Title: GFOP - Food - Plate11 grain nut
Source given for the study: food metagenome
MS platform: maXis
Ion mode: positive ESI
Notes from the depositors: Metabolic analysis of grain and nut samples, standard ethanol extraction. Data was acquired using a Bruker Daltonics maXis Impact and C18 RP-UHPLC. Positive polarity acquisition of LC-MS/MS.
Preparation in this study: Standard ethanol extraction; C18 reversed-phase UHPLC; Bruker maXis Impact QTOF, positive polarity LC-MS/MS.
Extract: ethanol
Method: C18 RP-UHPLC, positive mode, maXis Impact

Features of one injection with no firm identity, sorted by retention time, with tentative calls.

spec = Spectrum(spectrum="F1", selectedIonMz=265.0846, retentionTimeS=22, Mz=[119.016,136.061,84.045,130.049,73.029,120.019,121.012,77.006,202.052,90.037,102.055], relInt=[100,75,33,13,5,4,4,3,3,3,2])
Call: [M+H]+ of C9H16N2O5S, probably Glutamyl-S-methylcysteine, CSCC(NC(=O)CCC(N)C(=O)O)C(=O)O. (p = 0.71).
Possible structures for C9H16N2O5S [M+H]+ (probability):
Glutamyl-S-methylcysteine, CSCC(NC(=O)CCC(N)C(=O)O)C(=O)O, p=71%
something else, p=29%
Fragment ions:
73.029 = C3H5O2+ (C6H12N2O3S lost)
84.045 = C4H6NO+ (C5H11NO4S lost)
119.016 = C4H7O2S+ (*C(CSC)C(=O)O)
130.049 = C5H8NO3+ (*C(=O)CCC(N)C(=O)O)
136.061 = C4H10NO4+ (C5H7NOS lost)

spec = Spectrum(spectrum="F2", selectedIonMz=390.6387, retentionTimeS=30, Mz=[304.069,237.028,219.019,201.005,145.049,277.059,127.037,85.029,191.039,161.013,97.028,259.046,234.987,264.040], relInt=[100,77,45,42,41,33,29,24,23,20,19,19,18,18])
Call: By mass alone: 85.029 C4H5O2+. Formula: undetermined. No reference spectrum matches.

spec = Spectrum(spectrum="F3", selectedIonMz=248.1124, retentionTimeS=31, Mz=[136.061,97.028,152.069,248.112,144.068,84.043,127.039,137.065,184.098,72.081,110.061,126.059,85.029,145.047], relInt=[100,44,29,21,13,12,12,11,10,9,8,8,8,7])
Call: Tentative composition C10H18NO6+. The call may need more than this one scan.

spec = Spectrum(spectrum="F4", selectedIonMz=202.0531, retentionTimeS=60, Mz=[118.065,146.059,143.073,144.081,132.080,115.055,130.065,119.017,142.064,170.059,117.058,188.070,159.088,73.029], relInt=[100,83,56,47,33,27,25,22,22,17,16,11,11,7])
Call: By mass alone: 73.029 C3H5O2+. Formula: undetermined. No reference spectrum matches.

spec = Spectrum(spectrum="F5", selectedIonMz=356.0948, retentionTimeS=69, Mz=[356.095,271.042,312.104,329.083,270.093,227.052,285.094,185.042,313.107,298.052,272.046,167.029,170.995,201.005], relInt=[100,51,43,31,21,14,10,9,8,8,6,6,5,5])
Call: C13H19NNaO9+; most likely C13H19NO9 as [M+Na]+. No structure assigned. (p = 0.88).
Possible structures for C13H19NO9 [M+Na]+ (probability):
CC(C)(C#N)OC1OC(COC(=O)CC(=O)O)C(O)C(O)C1O (in silico), p=19%
something else, p=81%
Fragment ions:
185.042 = C6H10NaO5+ (C7H9NO4 lost)
227.052 = C8H12NaO6+ (C5H7NO3 lost)
270.093 = C10H17NNaO6+ (C3H2O3 lost)
271.042 = C9H12NaO8+ (C4H7NO lost)
285.094 = C11H18NaO7+ (C2HNO2 lost)
298.052 = C10H13NNaO8+ (C3H6O lost)
312.104 = C12H19NNaO7+ (CO2 lost)
329.083 = C12H18NaO9+ (HCN lost)
356.095 = C13H19NNaO9+ (precursor)

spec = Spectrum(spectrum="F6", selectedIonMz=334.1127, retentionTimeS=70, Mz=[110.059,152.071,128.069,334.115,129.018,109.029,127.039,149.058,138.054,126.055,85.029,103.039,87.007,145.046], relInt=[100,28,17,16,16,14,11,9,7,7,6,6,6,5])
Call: C13H20NO9+; most likely C13H19NO9 as [M+H]+. No structure assigned. This ion alone may not settle the call. (p = 0.84).
Fragment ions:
85.029 = C4H5O2+
87.007 = C3H3O3+
103.039 = C4H7O3+
109.029 = C6H5O2+
110.059 = C6H8NO+
126.055 = C6H8NO2+
127.039 = C6H7O3+
128.069 = C6H10NO2+
129.018 = C5H5O4+
138.054 = C7H8NO2+ (C6H12O7 lost)
152.071 = C8H10NO2+ (C5H10O7 lost)
334.115 = C13H20NO9+ (precursor)

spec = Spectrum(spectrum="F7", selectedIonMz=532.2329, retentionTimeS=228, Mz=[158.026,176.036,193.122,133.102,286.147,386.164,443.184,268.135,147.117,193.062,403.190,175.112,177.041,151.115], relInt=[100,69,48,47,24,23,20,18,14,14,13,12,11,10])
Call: Neutral losses: C5H7NO3 to 403.190. By mass alone: 147.117 C11H15+, 133.102 C10H13+. Formula: undetermined. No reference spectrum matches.

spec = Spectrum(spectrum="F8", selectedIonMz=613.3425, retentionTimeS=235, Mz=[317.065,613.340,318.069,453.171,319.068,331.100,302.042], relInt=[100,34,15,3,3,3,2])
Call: Tentative composition C26H54NaO14+. This ion alone may not settle the call.

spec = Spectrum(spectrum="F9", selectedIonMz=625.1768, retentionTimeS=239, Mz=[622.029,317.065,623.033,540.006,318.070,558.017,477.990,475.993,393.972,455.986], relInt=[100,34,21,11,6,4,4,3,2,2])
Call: Ion formula C28H33O16+; adduct and structure open. Much of the strong signal is not assigned to this ion.

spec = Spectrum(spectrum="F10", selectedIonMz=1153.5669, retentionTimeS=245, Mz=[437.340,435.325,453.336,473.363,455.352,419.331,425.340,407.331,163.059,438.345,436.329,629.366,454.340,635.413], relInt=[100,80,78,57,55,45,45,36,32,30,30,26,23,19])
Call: C54H89O26+; most likely C54H88O26 as [M+H]+. No structure assigned. (p = 0.86).
Fragment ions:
163.059 = C6H11O5+
407.331 = C29H43O+
419.331 = C30H43O+
425.340 = C29H45O2+
435.325 = C30H43O2+
437.340 = C30H45O2+
453.336 = C30H45O3+
455.352 = C30H47O3+
473.363 = C30H49O4+
635.413 = C36H59O9+

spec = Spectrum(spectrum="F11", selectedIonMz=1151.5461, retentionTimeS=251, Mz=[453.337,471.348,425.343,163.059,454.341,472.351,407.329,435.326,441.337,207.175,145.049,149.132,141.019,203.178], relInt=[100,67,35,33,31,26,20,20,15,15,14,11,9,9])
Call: Tentatively CC1(C)CCC2(C(=O)OC3OC(CO)C(O)C(O)C3O)CCC3(C)C(=CCC4C5(C)CC(O)C(OC6OC(CO)C(O)C(O)C6OC6OC(CO)C(O)C(O)C6OC6OC(CO)C(O)C(O)C6O)C(C)(C(=O)O)C5CCC43C)C2C1 or a related isomer (C54H86O26, [M+H]+). Class: Prenol lipids. (p = 0.52).
Fragment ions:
141.019 = C6H5O4+
145.049 = C6H9O4+
149.132 = C11H17+
163.059 = C6H11O5+
207.175 = C14H23O+
407.329 = C29H43O+
435.326 = C30H43O2+
441.337 = C29H45O3+
453.337 = C30H45O3+
471.348 = C30H47O4+

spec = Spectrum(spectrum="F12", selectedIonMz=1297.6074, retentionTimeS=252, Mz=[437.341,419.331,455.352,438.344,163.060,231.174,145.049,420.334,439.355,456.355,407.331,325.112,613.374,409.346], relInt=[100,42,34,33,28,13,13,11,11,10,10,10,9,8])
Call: Tentatively Ladyginoside D, CC1(C)CCC2(C(=O)OC3OC(COC4OC(CO)C(OC5OC(CO)C(O)C(O)C5O)C(O)C4O)C(O)C(O)C3O)CCC3(C)C(=CCC4C5(C)CCC(OC6OC(C(=O)O)C(OC7OC(CO)C(O)C(O)C7O)C(O)C6O)C(C)(CO)C5CCC43C)C2C1 or a related isomer (C60H96O30, [M+H]+). (p = 0.51).
Fragment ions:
145.049 = C6H9O4+
163.060 = C6H11O5+
231.174 = C16H23O+
325.112 = C12H21O10+
407.331 = C29H43O+
409.346 = C29H45O+
419.331 = C30H43O+
437.341 = C30H45O2+
439.355 = C30H47O2+
455.352 = C30H47O3+

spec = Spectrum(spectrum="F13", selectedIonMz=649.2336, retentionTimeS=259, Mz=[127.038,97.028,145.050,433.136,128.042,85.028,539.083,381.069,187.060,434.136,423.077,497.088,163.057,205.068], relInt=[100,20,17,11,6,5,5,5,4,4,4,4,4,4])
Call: Tentative composition C28H41O17+. (p = 0.51).
Fragment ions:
85.028 = C4H5O2+
97.028 = C5H5O2+
127.038 = C6H7O3+
145.050 = C6H9O4+
187.060 = C8H11O5+
423.077 = C15H19O14+

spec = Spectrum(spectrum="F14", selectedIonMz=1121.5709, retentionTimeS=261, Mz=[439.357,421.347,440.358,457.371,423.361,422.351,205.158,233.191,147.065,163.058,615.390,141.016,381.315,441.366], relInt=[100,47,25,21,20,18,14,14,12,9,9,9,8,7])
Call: Tentatively CC1OC(OC2C(OC3C(OC4CCC5(C)C(CCC6(C)C5CC=C5C7CC(C)(C)C(O)C(OC8OC(CO)C(O)C(O)C8O)C7(C)CCC56C)C4(C)CO)OC(C(=O)O)C(O)C3O)OC(CO)C(O)C2O)C(O)C(O)C1O or a related isomer (C54H88O24, [M+H]+). (p = 0.52).
Fragment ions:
147.065 = C6H11O4+
205.158 = C14H21O+
381.315 = C27H41O+
421.347 = C30H45O+
423.361 = C30H47O+
439.357 = C30H47O2+

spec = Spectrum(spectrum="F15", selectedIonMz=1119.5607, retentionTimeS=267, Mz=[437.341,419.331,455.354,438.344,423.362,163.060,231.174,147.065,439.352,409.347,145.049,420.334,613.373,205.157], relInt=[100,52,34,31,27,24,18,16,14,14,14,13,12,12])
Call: C54H87O24+; most likely C54H86O24 as [M+H]+. No structure assigned. Class: Prenol lipids. (p = 0.88).
Possible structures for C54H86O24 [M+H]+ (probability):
CC1OC(OC2C(OC3C(OC4CCC5(C)C(CCC6(C)C5CC=C5C7CC(C)(COC8OC(CO)C(O)C(O)C8O)CC(=O)C7(C)CCC56C)C4(C)CO)OC(C(=O)O)C(O)C3O)OC(CO)C(O)C2O)C(O)C(O)C1O, p=18%
something else, p=82%
Fragment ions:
145.049 = C6H9O4+
147.065 = C6H11O4+
163.060 = C6H11O5+
205.157 = C14H21O+
231.174 = C16H23O+
409.347 = C29H45O+
419.331 = C30H43O+
423.362 = C30H47O+
437.341 = C30H45O2+

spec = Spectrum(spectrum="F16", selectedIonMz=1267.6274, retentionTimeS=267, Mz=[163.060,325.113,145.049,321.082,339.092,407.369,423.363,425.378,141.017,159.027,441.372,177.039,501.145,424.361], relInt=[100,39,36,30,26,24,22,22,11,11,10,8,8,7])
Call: Tentatively CC1(C)CCC2(C(=O)OC3OC(CO)C(O)C(O)C3O)CCC3(C)C(=CCC4C5(C)CCC(OC6OC(CO)C(O)C(OC7OC(CO)C(O)C(O)C7O)C6OC6OC(CO)C(O)C(O)C6OC6OC(CO)C(O)C(O)C6O)C(C)(C)C5CCC43C)C2C1 or a related isomer (C60H98O28, [M+H]+). (p = 0.52).
Fragment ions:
141.017 = C6H5O4+
145.049 = C6H9O4+
163.060 = C6H11O5+
177.039 = C6H9O6+
321.082 = C12H17O10+
325.113 = C12H21O10+
339.092 = C12H19O11+
423.363 = C30H47O+
425.378 = C30H49O+
441.372 = C30H49O2+

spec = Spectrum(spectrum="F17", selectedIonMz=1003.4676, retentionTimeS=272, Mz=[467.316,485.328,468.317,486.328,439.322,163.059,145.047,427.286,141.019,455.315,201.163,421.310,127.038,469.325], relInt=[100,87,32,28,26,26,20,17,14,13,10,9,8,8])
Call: By mass alone: 141.019 C6H5O4+. Formula: undetermined. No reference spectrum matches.

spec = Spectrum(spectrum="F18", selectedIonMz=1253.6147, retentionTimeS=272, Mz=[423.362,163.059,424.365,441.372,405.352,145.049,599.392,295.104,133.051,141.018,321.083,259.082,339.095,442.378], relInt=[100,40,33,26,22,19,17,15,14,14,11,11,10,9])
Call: Tentatively CC1(C)CC(OC2OCC(O)C(O)C2OC2OC(CO)C(O)C(O)C2O)C2(C)CCC3(C)C(=CCC4C5(C)CCC(OC6OC(C(=O)O)C(O)C(O)C6OC6OC(CO)C(O)C(O)C6OC6OC(CO)C(O)C(O)C6O)C(C)(CO)C5CCC43C)C2C1 or a related isomer (C59H96O28, [M+H]+). (p = 0.51).
Fragment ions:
141.018 = C6H5O4+
145.049 = C6H9O4+
163.059 = C6H11O5+
259.082 = C11H15O7+
405.352 = C30H45+
423.362 = C30H47O+
441.372 = C30H49O2+

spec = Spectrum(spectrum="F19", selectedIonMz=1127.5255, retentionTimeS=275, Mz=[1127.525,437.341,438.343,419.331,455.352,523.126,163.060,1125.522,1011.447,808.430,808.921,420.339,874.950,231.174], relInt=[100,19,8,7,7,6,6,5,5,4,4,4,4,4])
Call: Tentative composition C53H84NaO24+. (p = 0.59).
Possible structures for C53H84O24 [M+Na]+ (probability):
Saponarioside L, CC1(C)CCC2(C(=O)OC3OC(COC4OC(CO)C(O)C(O)C4O)C(O)C(OC4OC(CO)C(O)C(O)C4O)C3O)CCC3(C)C(=CCC4C5(C)CCC(OC6OCC(O)C(O)C6O)C(C)(C(=O)O)C5CCC43C)C2C1, p=5%
Camellidin II, CC1(C)CCC2C(=O)CC3(C)C(=CCC4C5(C)CCC(OC6OC(C(=O)O)C(O)C(OC7OC(CO)C(O)C(O)C7OC7OC(CO)C(O)C(O)C7O)C6OC6OC(CO)C(O)C(O)C6O)C(C)(C)C5CCC43C)C2(O)C1, p=5%
something else, p=90%
Fragment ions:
163.060 = C6H11O5+
231.174 = C16H23O+
419.331 = C30H43O+
420.339 = C30H44O+•
437.341 = C30H45O2+
455.352 = C30H47O3+

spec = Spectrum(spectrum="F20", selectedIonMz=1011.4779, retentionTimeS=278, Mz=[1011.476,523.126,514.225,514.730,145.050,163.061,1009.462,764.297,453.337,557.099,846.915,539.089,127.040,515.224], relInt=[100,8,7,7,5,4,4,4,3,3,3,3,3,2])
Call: Tentative composition C48H76NaO21+.

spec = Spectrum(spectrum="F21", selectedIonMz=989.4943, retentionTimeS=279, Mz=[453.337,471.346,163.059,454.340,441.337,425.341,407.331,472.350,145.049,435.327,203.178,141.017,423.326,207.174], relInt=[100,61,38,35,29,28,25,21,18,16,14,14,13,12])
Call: Tentatively CC1(C)CCC2(C(=O)OC3OC(CO)C(O)C(O)C3O)CCC3(C)C(=CCC4C5(C)CC(O)C(OC6OC(C(=O)O)C(O)C(O)C6OC6OC(CO)C(O)C(O)C6O)C(C)(CO)C5CCC43C)C2C1 or a related isomer (C48H76O21, [M+H]+). (p = 0.52).
Fragment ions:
145.049 = C6H9O4+
163.059 = C6H11O5+
203.178 = C15H23+
207.174 = C14H23O+
407.331 = C29H43O+
423.326 = C29H43O2+
425.341 = C29H45O2+
435.327 = C30H43O2+
441.337 = C29H45O3+
453.337 = C30H45O3+
471.346 = C30H47O4+

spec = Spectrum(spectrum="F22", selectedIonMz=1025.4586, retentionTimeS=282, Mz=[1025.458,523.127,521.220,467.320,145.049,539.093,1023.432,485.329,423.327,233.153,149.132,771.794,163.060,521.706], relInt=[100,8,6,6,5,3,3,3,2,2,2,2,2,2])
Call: Ion formula C48H74NaO22+; adduct and structure open. This ion alone may not settle the call.

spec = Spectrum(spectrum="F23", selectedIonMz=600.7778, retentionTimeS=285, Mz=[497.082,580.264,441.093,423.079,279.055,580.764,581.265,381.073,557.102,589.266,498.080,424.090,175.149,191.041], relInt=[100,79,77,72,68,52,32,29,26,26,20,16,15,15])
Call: Formula: undetermined. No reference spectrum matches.

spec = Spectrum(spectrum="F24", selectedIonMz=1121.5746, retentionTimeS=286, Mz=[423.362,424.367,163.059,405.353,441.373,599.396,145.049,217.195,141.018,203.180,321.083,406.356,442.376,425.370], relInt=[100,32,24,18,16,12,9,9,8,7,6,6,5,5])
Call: Tentatively Camellioside D, CC1(C)CCC2(CO)C(O)CC3(C)C(=CCC4C5(C)CCC(OC6OC(C(=O)O)C(O)C(OC7OC(CO)C(O)C(O)C7OC7OC(CO)C(O)C(O)C7O)C6OC6OC(CO)C(O)C(O)C6O)C(C)(C)C5CCC43C)C2C1 or a related isomer (C54H88O24, [M+H]+). (p = 0.52).
Possible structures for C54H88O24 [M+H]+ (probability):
Camellioside D, CC1(C)CCC2(CO)C(O)CC3(C)C(=CCC4C5(C)CCC(OC6OC(C(=O)O)C(O)C(OC7OC(CO)C(O)C(O)C7OC7OC(CO)C(O)C(O)C7O)C6OC6OC(CO)C(O)C(O)C6O)C(C)(C)C5CCC43C)C2C1, p=7%
CC1(C)CC(OC2OC(CO)C(O)C(O)C2O)C2(C)CCC3(C)C(=CCC4C5(C)CCC(OC6OC(C(=O)O)C(O)C(O)C6OC6OC(CO)C(O)C(O)C6OC6OC(CO)C(O)C(O)C6O)C(C)(CO)C5CCC43C)C2C1 (in silico), p=3%
something else, p=90%
Fragment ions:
141.018 = C6H5O4+
145.049 = C6H9O4+
163.059 = C6H11O5+
203.180 = C15H23+
217.195 = C16H25+
405.353 = C30H45+
423.362 = C30H47O+
441.373 = C30H49O2+

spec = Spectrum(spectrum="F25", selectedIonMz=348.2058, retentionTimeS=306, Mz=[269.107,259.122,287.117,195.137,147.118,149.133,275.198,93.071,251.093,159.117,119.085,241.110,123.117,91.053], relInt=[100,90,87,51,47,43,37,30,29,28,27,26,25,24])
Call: By mass alone: 159.117 C12H15+, 149.133 C11H17+, 123.117 C9H15+, 119.085 C9H11+, 91.053 C7H7+. Formula: undetermined. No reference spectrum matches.

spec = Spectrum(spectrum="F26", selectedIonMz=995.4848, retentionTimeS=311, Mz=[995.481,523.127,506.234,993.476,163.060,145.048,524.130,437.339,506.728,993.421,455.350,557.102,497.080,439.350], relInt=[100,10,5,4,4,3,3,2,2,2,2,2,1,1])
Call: C48H76NaO20+; most likely C48H76O20 as [M+Na]+. No structure assigned.

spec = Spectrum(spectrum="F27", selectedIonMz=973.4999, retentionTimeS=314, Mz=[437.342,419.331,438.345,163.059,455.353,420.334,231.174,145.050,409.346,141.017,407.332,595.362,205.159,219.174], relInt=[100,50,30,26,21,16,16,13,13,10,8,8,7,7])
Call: Tentatively CC1(COC2OC(CO)C(O)C(O)C2O)CC(=O)C2(C)CCC3(C)C(=CCC4C5(C)CCC(OC6OC(C(=O)O)C(O)C(O)C6OC6OC(CO)C(O)C(O)C6O)C(C)(CO)C5CCC43C)C2C1 or a related isomer (C48H76O20, [M+H]+). (p = 0.51).
Fragment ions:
141.017 = C6H5O4+
145.050 = C6H9O4+
163.059 = C6H11O5+
205.159 = C14H21O+
219.174 = C15H23O+
231.174 = C16H23O+
409.346 = C29H45O+
419.331 = C30H43O+
437.342 = C30H45O2+
455.353 = C30H47O3+
595.362 = C36H51O7+

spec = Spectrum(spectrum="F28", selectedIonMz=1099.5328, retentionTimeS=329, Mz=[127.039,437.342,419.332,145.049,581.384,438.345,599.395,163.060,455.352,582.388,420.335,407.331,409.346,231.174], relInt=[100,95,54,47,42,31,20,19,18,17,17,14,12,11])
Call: C54H83O23+; most likely C54H82O23 as [M+H]+. No structure assigned. (p = 0.73).
Possible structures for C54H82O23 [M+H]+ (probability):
CC1=C(O)C(=O)CC(OC2CC(C)(C)CC3C4=CCC5C6(C)CCC(OC7OC(C(=O)O)C(O)C(O)C7OC7OC(CO)C(O)C(O)C7OC7OC(CO)C(O)C(O)C7O)C(C)(CO)C6CCC5(C)C4(C)CCC23C=O)O1 (in silico), p=10%
something else, p=90%
Fragment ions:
127.039 = C6H7O3+
145.049 = C6H9O4+
163.060 = C6H11O5+
231.174 = C16H23O+
407.331 = C29H43O+
409.346 = C29H45O+
419.332 = C30H43O+
437.342 = C30H45O2+
455.352 = C30H47O3+

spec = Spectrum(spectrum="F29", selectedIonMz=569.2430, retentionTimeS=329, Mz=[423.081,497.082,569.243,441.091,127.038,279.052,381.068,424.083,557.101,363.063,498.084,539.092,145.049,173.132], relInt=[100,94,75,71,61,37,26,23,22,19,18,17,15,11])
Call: By mass alone: 173.132 C13H17+. Formula: undetermined. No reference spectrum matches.
